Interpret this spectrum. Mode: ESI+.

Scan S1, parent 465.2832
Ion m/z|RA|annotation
67.0547|1326|C5H7+
69.0703|1926|C5H9+
81.0701|5259|C6H9+
85.0650|2213|C5H9O+
89.0598|1371|
93.0700|3511|C7H9+
95.0857|2200|C7H11+
97.0649|1550|C6H9O+
97.1013|1577|C7H13+
99.0442|1910|C5H7O2+
99.0805|1444|C6H11O+
105.0701|1521|C8H9+
107.0857|2949|C8H11+
109.1013|1523|C8H13+
119.0859|1516|C9H11+
121.1014|3086|C9H13+
125.0964|3887|C8H13O+
131.0859|1338|C10H11+
133.1017|2864|C10H13+
135.0808|1335|C9H11O+
135.1171|1594|C10H15+
139.1121|3186|C9H15O+
143.1069|1569|C8H15O2+
145.1017|1404|C11H13+
147.1173|1508|C11H15+
149.0964|2006|C10H13O+
157.1012|1294|C12H13+
161.0965|1305|C11H13O+
171.1171|2283|C13H15+
189.1127|1604|C9H17O4+
203.1286|1274|C10H19O4+
227.1281|2321|C12H19O4+
241.1438|2939|C13H21O4+
245.1390|3579|C12H21O5+
259.1545|3433|C13H23O5+
465.2827|10000|C26H41O7+ precursor
Annotation?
Tentative composition C26H41O7+. This scan alone may not settle the call. Estimated probability 0.58. RT = 4.2 min

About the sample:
Species: Homo sapiens
Instrument: Q Exactive
Study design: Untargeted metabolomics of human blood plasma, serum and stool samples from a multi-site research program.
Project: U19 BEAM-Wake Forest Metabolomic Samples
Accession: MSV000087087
